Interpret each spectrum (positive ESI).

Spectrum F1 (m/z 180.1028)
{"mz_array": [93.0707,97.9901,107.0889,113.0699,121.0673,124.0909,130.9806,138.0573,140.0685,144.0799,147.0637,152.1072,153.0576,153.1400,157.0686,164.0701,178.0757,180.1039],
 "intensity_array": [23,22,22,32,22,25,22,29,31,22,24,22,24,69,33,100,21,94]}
Neutral losses: CO to 152.1072. Fragments with one fitting formula: 93.0707 C7H9+. No confident formula. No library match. Observed at 188 s.

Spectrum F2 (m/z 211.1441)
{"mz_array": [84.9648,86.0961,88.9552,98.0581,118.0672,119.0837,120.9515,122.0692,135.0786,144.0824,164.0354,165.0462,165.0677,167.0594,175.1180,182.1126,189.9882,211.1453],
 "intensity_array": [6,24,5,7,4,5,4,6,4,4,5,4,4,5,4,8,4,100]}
Ion formula probably C11H19N2O2+. Observed at 191 s.

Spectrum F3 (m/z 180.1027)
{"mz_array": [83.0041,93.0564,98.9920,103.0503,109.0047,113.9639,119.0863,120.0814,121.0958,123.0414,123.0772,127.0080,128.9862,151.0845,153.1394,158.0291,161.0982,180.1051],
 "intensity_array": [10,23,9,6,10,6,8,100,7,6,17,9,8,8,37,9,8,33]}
Ion C10H14NO2+, likely [M+H]+ of C10H13NO2; structure open. Observed at 198 s.
Annotated peaks: 119.0863: C9H11+ (CH3NO2 lost) | 120.0814: C8H10N+ (C2H4O2 lost)

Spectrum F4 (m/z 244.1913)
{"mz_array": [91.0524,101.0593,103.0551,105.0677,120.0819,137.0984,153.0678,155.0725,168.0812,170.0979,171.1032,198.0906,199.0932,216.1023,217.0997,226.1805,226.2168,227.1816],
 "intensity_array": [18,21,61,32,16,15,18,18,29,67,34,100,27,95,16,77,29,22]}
Composition C13H26NO3+; not identified further. Much of the strong signal is not assigned to this ion. Observed at 193 s.

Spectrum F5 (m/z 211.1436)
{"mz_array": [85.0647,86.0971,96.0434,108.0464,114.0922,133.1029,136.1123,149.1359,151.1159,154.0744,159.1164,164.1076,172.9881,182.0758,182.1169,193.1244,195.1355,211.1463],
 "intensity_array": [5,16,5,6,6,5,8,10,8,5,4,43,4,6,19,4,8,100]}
Neutral losses: C2H5NO2 to 136.1123. Fragments with one fitting formula: 164.1076 C10H14NO+, 159.1164 C12H15+, 136.1123 C9H14N+, 114.0922 C6H12NO+, 86.0971 C5H12N+. Often a marker: 86.0971 (leucine or isoleucine immonium); isomers are possible. Formula candidates: C11H19N2O2+ (score 0.16, explains 48%). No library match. Observed at 194 s.

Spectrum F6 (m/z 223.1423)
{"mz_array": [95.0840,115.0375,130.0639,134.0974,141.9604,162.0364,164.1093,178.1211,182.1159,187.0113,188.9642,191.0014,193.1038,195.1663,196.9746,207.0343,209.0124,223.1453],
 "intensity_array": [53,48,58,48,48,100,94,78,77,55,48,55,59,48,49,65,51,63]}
Neutral losses: CH3NO to 178.1211. No confident formula. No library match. Observed at 187 s.

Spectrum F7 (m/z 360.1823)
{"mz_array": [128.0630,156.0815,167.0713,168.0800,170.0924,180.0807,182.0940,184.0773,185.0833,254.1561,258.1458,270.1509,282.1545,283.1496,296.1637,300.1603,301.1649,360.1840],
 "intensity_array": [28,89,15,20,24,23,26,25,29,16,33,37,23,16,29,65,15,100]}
Neutral losses: C2H4O2 to 300.1603. Fragments with one fitting formula: 156.0815 C11H10N+. No confident formula. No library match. Observed at 197 s.

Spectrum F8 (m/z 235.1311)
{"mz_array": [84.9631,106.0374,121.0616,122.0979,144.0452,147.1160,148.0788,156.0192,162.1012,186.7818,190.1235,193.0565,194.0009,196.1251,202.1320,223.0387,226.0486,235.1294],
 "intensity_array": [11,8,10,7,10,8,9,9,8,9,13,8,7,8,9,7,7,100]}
Ion formula probably C12H20NaO3+. This ion alone may not settle the call. Observed at 188 s.

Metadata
Organism or sample type: Eggerthella lenta
Instrument: maXis
Preparation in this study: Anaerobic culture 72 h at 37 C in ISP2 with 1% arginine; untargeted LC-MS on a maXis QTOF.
Run details: setting: anaerobic, 37 C; method: maXis; time: 72 h; medium: ISP2 with 1% arginine; strain: RC46F
Project: UCSF E lenta cultures of 30 isolates
Keywords: culture
Repository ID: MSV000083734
